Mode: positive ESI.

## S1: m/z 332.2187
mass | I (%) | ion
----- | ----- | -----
173.1295 | 100 | C8H17N2O2+
86.0968 | 76 | C5H12N+
120.0810 | 32 | C8H10N+
188.0722 | 31 | 
110.0708 | 27 | C5H8N3+
146.0596 | 18 | C9H8NO+
219.1346 | 17 | C9H19N2O4+
132.1029 | 15 | C6H14NO2+
130.0642 | 15 | 
105.0690 | 13 | 
174.1300 | 13 | 
159.0907 | 12 | 
201.1242 | 12 | C9H17N2O3+
121.0634 | 11 | C6H7N3+•
129.1031 | 11 | C6H13N2O+
104.0528 | 10 | 
102.0561 | 10 | C4H8NO2+
128.1071 | 10 | C7H14NO+
204.1001 | 9 | 
156.0769 | 9 | C6H10N3O2+
170.0601 | 9 | C11H8NO+
154.0857 | 8 | C8H12NO2+
Call: Ion C15H30N3O5+, likely [M+H]+ of C15H29N3O5; structure open. Confidence 0.89. Observed at 224 s.
Ranked candidates for C15H29N3O5 [M+H]+: Ser-Leu-Leu, CC(C)CC(NC(=O)C(CC(C)C)NC(=O)C(N)CO)C(=O)O 0.08; Ser-Leu-Ile, CCC(C)C(NC(=O)C(CC(C)C)NC(=O)C(N)CO)C(=O)O 0.05; Ser-Ile-Ile, CCC(C)C(NC(=O)C(NC(=O)C(N)CO)C(C)CC)C(=O)O 0.05; Ser-Ile-Leu, CCC(C)C(NC(=O)C(N)CO)C(=O)NC(CC(C)C)C(=O)O 0.04; other 0.78

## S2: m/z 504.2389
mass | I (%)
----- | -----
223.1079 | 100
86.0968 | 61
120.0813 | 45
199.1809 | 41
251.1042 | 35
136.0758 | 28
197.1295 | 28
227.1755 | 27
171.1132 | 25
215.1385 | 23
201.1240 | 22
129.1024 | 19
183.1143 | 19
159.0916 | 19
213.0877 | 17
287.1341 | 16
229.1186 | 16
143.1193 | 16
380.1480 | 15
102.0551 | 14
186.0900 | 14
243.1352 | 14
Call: Small ions: 171.1132 C8H15N2O2+, 159.0916 C10H11N2+, 136.0758 C8H10NO+, 129.1024 C6H13N2O+, 120.0813 C8H10N+, 102.0551 C4H8NO2+, 86.0968 C5H12N+. Often a marker: 159.0916 (tryptophan immonium), 136.0758 (tyrosine immonium), 120.0813 (phenylalanine immonium); isomers are possible. Observed at 228 s.

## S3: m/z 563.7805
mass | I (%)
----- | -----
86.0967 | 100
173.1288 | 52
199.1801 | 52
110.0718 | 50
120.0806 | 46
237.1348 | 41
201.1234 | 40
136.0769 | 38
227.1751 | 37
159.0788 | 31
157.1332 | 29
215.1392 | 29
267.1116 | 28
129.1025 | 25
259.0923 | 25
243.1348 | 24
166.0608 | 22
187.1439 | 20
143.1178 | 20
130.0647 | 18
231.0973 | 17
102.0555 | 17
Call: Small ions: 173.1288 C8H17N2O2+, 166.0608 C7H8N3O2+, 143.1178 C7H15N2O+, 130.0647 C9H8N+, 129.1025 C6H13N2O+, 120.0806 C8H10N+, 102.0555 C4H8NO2+, 86.0967 C5H12N+. Often a marker: 130.0647 (indole methylene), 120.0806 (phenylalanine immonium), 86.0967 (leucine or isoleucine immonium); isomers are possible. Observed at 220 s.

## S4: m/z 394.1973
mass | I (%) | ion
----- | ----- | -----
120.0811 | 100 | C8H10N+
136.0761 | 34 | C8H10NO+
183.1128 | 19 | C9H15N2O2+
249.1243 | 14 | C13H17N2O3+
86.0970 | 14 | C5H12N+
229.1192 | 14 | C10H17N2O4+
121.0844 | 11 | 
110.0713 | 7 | C5H8N3+
172.1166 | 6 | 
217.1364 | 6 | 
159.0909 | 6 | 
143.1185 | 5 | C7H15N2O+
201.1253 | 5 | 
102.0555 | 5 | C4H8NO2+
116.0717 | 5 | C5H10NO2+
103.0552 | 5 | C8H7+
129.1026 | 4 | C6H13N2O+
84.0814 | 4 | C5H10N+
Call: Ion C19H28N3O6+, likely [M+H]+ of C19H27N3O6; structure open. Confidence 0.86. Observed at 225 s.
Ranked candidates for C19H27N3O6 [M+H]+: Phe-Glu-Val, CC(C)C(NC(=O)C(CCC(=O)O)NC(=O)C(N)Cc1ccccc1)C(=O)O 0.15; Glu-Phe-Val, CC(C)C(NC(=O)C(Cc1ccccc1)NC(=O)C(N)CCC(=O)O)C(=O)O 0.06; other 0.79

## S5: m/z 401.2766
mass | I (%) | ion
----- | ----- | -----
86.0968 | 100 | C5H12N+
143.1179 | 89 | C7H15N2O+
229.1548 | 73 | C11H21N2O3+
129.1025 | 35 | C6H13N2O+
116.0706 | 30 | C5H10NO2+
159.0922 | 20 | C10H11N2+
171.1133 | 18 | C8H15N2O2+
120.0805 | 18 | C8H10N+
170.0593 | 16 | C9H6N4+•
185.1640 | 15 | 
215.1382 | 14 | 
157.0976 | 12 | C7H13N2O2+
245.1881 | 10 | 
230.1581 | 9 | 
132.1023 | 8 | C6H14NO2+
132.0816 | 8 | C9H10N+
213.1594 | 7 | C11H21N2O2+
144.1194 | 6 | 
173.1279 | 6 | C8H17N2O2+
136.0762 | 6 | C8H10NO+
156.0784 | 6 | 
130.0654 | 6 | C9H8N+
Call: Ion C19H37N4O5+, likely [M+H]+ of C19H36N4O5; structure open. Confidence 0.90. Observed at 236 s.

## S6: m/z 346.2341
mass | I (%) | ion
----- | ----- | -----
187.1448 | 100 | C9H19N2O2+
86.0968 | 34 | C5H12N+
142.1219 | 15 | 
110.0704 | 15 | 
120.0815 | 14 | C8H10N+
143.1192 | 13 | 
188.1479 | 11 | 
101.0715 | 10 | C4H9N2O+
136.0762 | 7 | C8H10NO+
132.1025 | 7 | C6H14NO2+
84.0447 | 7 | C4H6NO+
159.0917 | 6 | C10H11N2+
130.0669 | 6 | 
155.1198 | 5 | 
102.0560 | 5 | C4H8NO2+
343.1638 | 5 | 
124.1118 | 5 | C8H14N+
129.1019 | 5 | C6H13N2O+
84.0800 | 4 | C5H10N+
169.1331 | 4 | C9H17N2O+
215.1373 | 4 | 
Call: Tentatively Thr-Leu-Ile, CCC(C)C(NC(=O)C(CC(C)C)NC(=O)C(N)C(C)O)C(=O)O or a related isomer (C16H31N3O5, [M+H]+). Class: Polypeptides. Confidence 0.50. Observed at 227 s.
Ranked candidates for C16H31N3O5 [M+H]+: Thr-Ile-Leu, CCC(C)C(NC(=O)C(N)C(C)O)C(=O)NC(CC(C)C)C(=O)O 0.10; Thr-Ile-Ile, CCC(C)C(NC(=O)C(NC(=O)C(N)C(C)O)C(C)CC)C(=O)O 0.08; Thr-Leu-Ile, CCC(C)C(NC(=O)C(CC(C)C)NC(=O)C(N)C(C)O)C(=O)O 0.05; Thr-Leu-Leu, CC(C)CC(NC(=O)C(CC(C)C)NC(=O)C(N)C(C)O)C(=O)O 0.04; other 0.73

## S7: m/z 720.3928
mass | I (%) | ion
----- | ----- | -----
247.1444 | 100 | C14H19N2O2+
219.1496 | 60 | C13H19N2O+
120.0812 | 29 | C8H10N+
243.1343 | 27 | C11H19N2O4+
360.2284 | 26 | C20H30N3O3+
232.1294 | 25 | C9H18N3O4+
489.2691 | 20 | 
358.1624 | 20 | 
361.1726 | 17 | C14H25N4O7+
248.1477 | 16 | 
720.3931 | 16 | C34H54N7O10+ (precursor)
86.0970 | 15 | C5H12N+
343.1627 | 15 | C14H23N4O6+
215.1405 | 15 | 
261.1585 | 14 | 
215.1032 | 13 | C9H15N2O4+
233.1645 | 13 | C14H21N2O+
474.2564 | 13 | C20H36N5O8+
357.1772 | 13 | 
390.2023 | 11 | C20H28N3O5+
604.3010 | 11 | 
280.1295 | 10 | C13H18N3O4+
Call: Best ion formula, uncertain: C34H54N7O10+. Confidence 0.52. Observed at 241 s.

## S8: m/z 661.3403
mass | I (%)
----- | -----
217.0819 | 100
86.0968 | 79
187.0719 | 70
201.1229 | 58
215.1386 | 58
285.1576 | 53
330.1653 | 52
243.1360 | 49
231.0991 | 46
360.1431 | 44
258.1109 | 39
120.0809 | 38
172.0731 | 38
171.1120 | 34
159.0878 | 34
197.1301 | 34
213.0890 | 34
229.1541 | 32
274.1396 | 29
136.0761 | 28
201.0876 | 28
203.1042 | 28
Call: Small ions: 136.0761 C8H10NO+, 120.0809 C8H10N+, 86.0968 C5H12N+. Often a marker: 136.0761 (tyrosine immonium), 120.0809 (phenylalanine immonium), 86.0968 (leucine or isoleucine immonium); isomers are possible. Observed at 230 s.

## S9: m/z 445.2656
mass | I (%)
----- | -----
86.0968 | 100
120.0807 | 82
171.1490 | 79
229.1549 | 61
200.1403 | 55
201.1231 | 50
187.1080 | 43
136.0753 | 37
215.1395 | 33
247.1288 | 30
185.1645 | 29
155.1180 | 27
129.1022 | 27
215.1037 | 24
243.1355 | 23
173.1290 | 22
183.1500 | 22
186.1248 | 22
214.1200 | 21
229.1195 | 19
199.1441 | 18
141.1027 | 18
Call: Small ions: 173.1290 C8H17N2O2+, 155.1180 C8H15N2O+, 141.1027 C7H13N2O+, 129.1022 C6H13N2O+, 120.0807 C8H10N+, 86.0968 C5H12N+. Often a marker: 120.0807 (phenylalanine immonium); isomers are possible. Tentative formulas, best first: C20H37N4O7+ (score 0.17, explains 96%). Observed at 222 s.

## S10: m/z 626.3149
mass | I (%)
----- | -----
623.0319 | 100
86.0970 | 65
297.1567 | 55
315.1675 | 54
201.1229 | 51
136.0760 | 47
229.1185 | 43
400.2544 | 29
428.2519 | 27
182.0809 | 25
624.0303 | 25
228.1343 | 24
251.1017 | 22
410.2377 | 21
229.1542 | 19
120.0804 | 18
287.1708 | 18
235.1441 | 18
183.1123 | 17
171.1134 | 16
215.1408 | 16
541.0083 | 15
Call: Small ions: 171.1134 C8H15N2O2+, 136.0760 C8H10NO+, 120.0804 C8H10N+, 86.0970 C5H12N+. Often a marker: 136.0760 (tyrosine immonium), 120.0804 (phenylalanine immonium), 86.0970 (leucine or isoleucine immonium); isomers are possible. Observed at 233 s.

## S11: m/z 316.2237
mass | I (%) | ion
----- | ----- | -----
86.0970 | 100 | C5H12N+
157.1339 | 79 | C8H17N2O+
120.0812 | 22 | C8H10N+
110.0716 | 16 | C5H8N3+
129.1021 | 15 | C6H13N2O+
84.0815 | 10 | C5H10N+
159.0914 | 10 | C10H11N2+
130.0502 | 9 | C5H8NO3+
87.1008 | 9 | 
158.1370 | 8 | 
84.0445 | 7 | C4H6NO+
132.1030 | 5 | C6H14NO2+
156.0772 | 5 | C6H10N3O2+
Call: Best ion formula, uncertain: C15H30N3O4+. Confidence 0.82. Observed at 223 s.

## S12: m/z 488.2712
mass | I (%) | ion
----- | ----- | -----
201.1237 | 100 | C9H17N2O3+
229.1185 | 82 | C10H17N2O4+
86.0966 | 74 | C5H12N+
183.1131 | 22 | C9H15N2O2+
157.1339 | 20 | C8H17N2O+
185.1287 | 19 | C9H17N2O2+
342.2037 | 18 | C16H28N3O5+
215.1395 | 13 | C10H19N2O3+
202.1278 | 13 | 
243.1353 | 11 | C11H19N2O4+
230.1206 | 11 | 
147.0773 | 10 | C5H11N2O3+
197.1289 | 10 | C10H17N2O2+
296.1966 | 8 | C15H26N3O3+
300.1570 | 7 | 
175.1185 | 7 | C6H15N4O2+
200.1395 | 7 | C9H18N3O2+
102.0553 | 6 | C4H8NO2+
132.1026 | 6 | C6H14NO2+
143.1178 | 6 | C7H15N2O+
260.1610 | 6 | C11H22N3O4+
156.1021 | 6 | C8H14NO2+
Call: Best ion formula, uncertain: C21H38N5O8+. Confidence 0.69. Observed at 216 s.

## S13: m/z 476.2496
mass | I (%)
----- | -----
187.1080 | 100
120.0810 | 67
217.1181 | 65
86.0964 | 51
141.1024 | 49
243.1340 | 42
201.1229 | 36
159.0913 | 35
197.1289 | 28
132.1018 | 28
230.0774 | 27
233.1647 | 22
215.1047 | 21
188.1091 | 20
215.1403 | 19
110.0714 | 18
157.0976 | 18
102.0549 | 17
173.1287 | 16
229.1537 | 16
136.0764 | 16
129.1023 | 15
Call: Small ions: 173.1287 C8H17N2O2+, 159.0913 C10H11N2+, 157.0976 C7H13N2O2+, 141.1024 C7H13N2O+, 136.0764 C8H10NO+, 129.1023 C6H13N2O+, 120.0810 C8H10N+, 110.0714 C5H8N3+, 102.0549 C4H8NO2+, 86.0964 C5H12N+. Often a marker: 159.0913 (tryptophan immonium), 136.0764 (tyrosine immonium), 120.0810 (phenylalanine immonium); isomers are possible. Observed at 220 s.

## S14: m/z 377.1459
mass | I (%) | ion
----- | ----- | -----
243.0872 | 100 | 
120.0816 | 33 | C8H10N+
86.0965 | 25 | C5H12N+
377.1463 | 23 | C17H21N4O6+ (precursor)
136.0753 | 22 | C8H10NO+
110.0714 | 20 | C5H8N3+
172.0879 | 19 | C10H10N3+
159.0911 | 18 | C10H11N2+
129.1027 | 12 | C6H13N2O+
200.0794 | 11 | C8H12N2O4+•
130.0662 | 11 | C9H8N+
201.1224 | 10 | 
244.0895 | 10 | 
197.1281 | 9 | C10H17N2O2+
216.0792 | 9 | 
130.0493 | 9 | C5H8NO3+
84.0457 | 8 | 
140.0718 | 7 | C7H10NO2+
132.1035 | 7 | 
84.0813 | 7 | C5H10N+
104.0547 | 7 | 
129.0661 | 7 | C5H9N2O2+
Call: Likely Riboflavin, Cc1cc2nc3c(=O)[nH]c(=O)nc-3n(CC(O)C(O)C(O)CO)c2cc1C (C17H20N4O6, [M+H]+). Class: Pteridines and derivatives. Confidence 0.84. Observed at 219 s.
Ranked candidates for C17H20N4O6 [M+H]+: Riboflavin, Cc1cc2nc3c(=O)[nH]c(=O)nc-3n(CC(O)C(O)C(O)CO)c2cc1C 0.84; other 0.16

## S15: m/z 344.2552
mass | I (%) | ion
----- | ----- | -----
86.0968 | 100 | C5H12N+
185.1651 | 37 | C10H21N2O+
199.1809 | 15 | C11H23N2O+
137.0966 | 12 | C9H13O+
85.0278 | 10 | C4H5O2+
229.1558 | 7 | C11H21N2O3+
120.0810 | 6 | C8H10N+
245.1863 | 6 | C12H25N2O3+ (C5H9NO lost)
110.0705 | 6 | C5H8N3+
132.1007 | 5 | 
183.1506 | 5 | 
231.1675 | 5 | 
186.1664 | 5 | 
Call: Tentatively Leu-Val-Ile, CCC(C)C(NC(=O)C(NC(=O)C(N)CC(C)C)C(C)C)C(=O)O or a related isomer (C17H33N3O4, [M+H]+). Confidence 0.51. Observed at 230 s.

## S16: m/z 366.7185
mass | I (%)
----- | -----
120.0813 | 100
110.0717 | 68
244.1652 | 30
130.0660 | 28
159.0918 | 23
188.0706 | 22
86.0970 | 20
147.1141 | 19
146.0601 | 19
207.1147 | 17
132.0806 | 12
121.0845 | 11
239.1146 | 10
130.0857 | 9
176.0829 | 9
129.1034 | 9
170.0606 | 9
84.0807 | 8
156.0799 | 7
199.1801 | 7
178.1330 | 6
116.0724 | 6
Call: Small ions: 159.0918 C10H11N2+, 132.0806 C9H10N+, 130.0660 C9H8N+, 120.0813 C8H10N+, 110.0717 C5H8N3+, 86.0970 C5H12N+, 84.0807 C5H10N+. Often a marker: 159.0918 (tryptophan immonium), 130.0660 (indole methylene), 120.0813 (phenylalanine immonium); isomers are possible. Observed at 229 s.

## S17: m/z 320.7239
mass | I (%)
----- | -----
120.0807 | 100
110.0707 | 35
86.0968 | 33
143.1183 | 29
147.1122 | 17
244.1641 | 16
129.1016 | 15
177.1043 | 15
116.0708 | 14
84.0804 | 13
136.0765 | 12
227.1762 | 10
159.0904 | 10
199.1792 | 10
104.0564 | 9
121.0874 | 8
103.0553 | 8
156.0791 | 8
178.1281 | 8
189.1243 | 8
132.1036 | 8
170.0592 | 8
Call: Small ions: 120.0807 C8H10N+, 116.0708 C5H10NO2+, 86.0968 C5H12N+, 84.0804 C5H10N+. Often a marker: 120.0807 (phenylalanine immonium), 86.0968 (leucine or isoleucine immonium); isomers are possible. Observed at 214 s.

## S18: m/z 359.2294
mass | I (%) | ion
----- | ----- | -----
200.1397 | 100 | C9H18N3O2+
86.0964 | 98 | C5H12N+
155.1180 | 92 | C8H15N2O+
141.1023 | 69 | C7H13N2O+
183.1129 | 44 | C9H15N2O2+
132.1021 | 19 | C6H14NO2+
166.0863 | 17 | C9H12NO2+
120.0810 | 16 | C8H10N+
138.0906 | 12 | C6H10N4+•
98.0239 | 12 | C4H4NO2+
201.1429 | 9 | 
187.1093 | 9 | 
325.1764 | 9 | 
201.1237 | 8 | C9H17N2O3+
116.0704 | 7 | C5H10NO2+
96.0804 | 7 | C6H10N+
156.1211 | 7 | 
113.1086 | 7 | 
143.1184 | 6 | C7H15N2O+
87.0557 | 6 | C3H7N2O+
212.0914 | 6 | C10H14NO4+
110.0241 | 6 | C5H4NO2+
Call: Tentatively Asn-Ile-Leu, CCC(C)C(NC(=O)C(N)CC(N)=O)C(=O)NC(CC(C)C)C(=O)O or a related isomer (C16H30N4O5, [M+H]+). Confidence 0.52. Observed at 221 s.

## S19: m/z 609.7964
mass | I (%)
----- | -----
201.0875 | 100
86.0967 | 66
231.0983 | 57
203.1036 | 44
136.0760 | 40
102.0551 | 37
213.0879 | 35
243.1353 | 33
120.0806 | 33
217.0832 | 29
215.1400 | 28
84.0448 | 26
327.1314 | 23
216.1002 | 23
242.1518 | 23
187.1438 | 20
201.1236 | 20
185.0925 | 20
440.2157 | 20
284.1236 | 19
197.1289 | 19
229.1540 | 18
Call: Small ions: 136.0760 C8H10NO+, 120.0806 C8H10N+, 102.0551 C4H8NO2+, 86.0967 C5H12N+, 84.0448 C4H6NO+. Often a marker: 136.0760 (tyrosine immonium), 120.0806 (phenylalanine immonium), 86.0967 (leucine or isoleucine immonium); isomers are possible. Observed at 226 s.

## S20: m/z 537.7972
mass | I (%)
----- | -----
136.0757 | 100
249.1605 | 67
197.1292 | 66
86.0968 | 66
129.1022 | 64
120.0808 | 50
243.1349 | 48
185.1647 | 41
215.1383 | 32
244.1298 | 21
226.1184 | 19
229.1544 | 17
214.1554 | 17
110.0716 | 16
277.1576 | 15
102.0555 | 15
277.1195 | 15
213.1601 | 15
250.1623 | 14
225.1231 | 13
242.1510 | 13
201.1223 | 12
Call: Small ions: 136.0757 C8H10NO+, 129.1022 C6H13N2O+, 120.0808 C8H10N+, 110.0716 C5H8N3+, 102.0555 C4H8NO2+, 86.0968 C5H12N+. Often a marker: 136.0757 (tyrosine immonium), 120.0808 (phenylalanine immonium), 110.0716 (histidine immonium); isomers are possible. Observed at 238 s.

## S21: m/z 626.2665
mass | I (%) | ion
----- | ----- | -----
201.1237 | 100 | C9H17N2O3+
229.1187 | 41 | C10H17N2O4+
623.0328 | 29 | 
217.0821 | 28 | C8H13N2O5+
182.0807 | 22 | C9H12NO3+
189.0872 | 16 | C7H13N2O4+
297.1081 | 15 | C13H17N2O6+
202.1263 | 12 | 
398.1572 | 11 | C17H24N3O8+
330.1662 | 9 | C14H24N3O6+
136.0761 | 9 | C8H10NO+
86.0964 | 9 | C5H12N+
171.0770 | 8 | C7H11N2O3+
624.0300 | 8 | 
284.1620 | 6 | 
312.1564 | 6 | C14H22N3O5+
230.1209 | 6 | 
120.0811 | 6 | C8H10N+
183.1129 | 5 | C9H15N2O2+
427.1837 | 5 | C18H27N4O8+
199.0713 | 5 | C8H11N2O4+
251.1031 | 4 | C12H15N2O4+
Call: Tentatively CC(C)CC(NC(=O)C(N)CC(=O)O)C(=O)NC(C(=O)NC(CC(=O)O)C(=O)NC(Cc1ccc(O)cc1)C(=O)O)C(C)O or a related isomer (C27H39N5O12, [M+H]+). Class: Polypeptides. Confidence 0.56. Observed at 215 s.
Ranked candidates for C27H39N5O12 [M+H]+: CC(C)CC(NC(=O)C(N)CC(=O)O)C(=O)NC(C(=O)NC(CC(=O)O)C(=O)NC(Cc1ccc(O)cc1)C(=O)O)C(C)O 0.56; other 0.44

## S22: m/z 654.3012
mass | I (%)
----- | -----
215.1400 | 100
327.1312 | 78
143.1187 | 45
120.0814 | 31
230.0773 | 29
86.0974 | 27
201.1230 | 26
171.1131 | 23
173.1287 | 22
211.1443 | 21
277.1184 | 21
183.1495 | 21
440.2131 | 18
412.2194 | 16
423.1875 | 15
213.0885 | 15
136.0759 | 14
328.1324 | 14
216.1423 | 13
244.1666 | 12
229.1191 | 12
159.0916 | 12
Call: Small ions: 173.1287 C8H17N2O2+, 171.1131 C8H15N2O2+, 159.0916 C10H11N2+, 143.1187 C7H15N2O+, 136.0759 C8H10NO+, 120.0814 C8H10N+. Often a marker: 120.0814 (phenylalanine immonium); isomers are possible. Observed at 230 s.

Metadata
Species: Kyphosus
Mass spectrometer: maXis
Extract: 50% MeOH/H2O
Gut section: midgut 1
Method: polar C18, ESI positive, DDA, maXis HD
Material: gut digesta
Dataset: Fishgut Samples from Kona June 2019
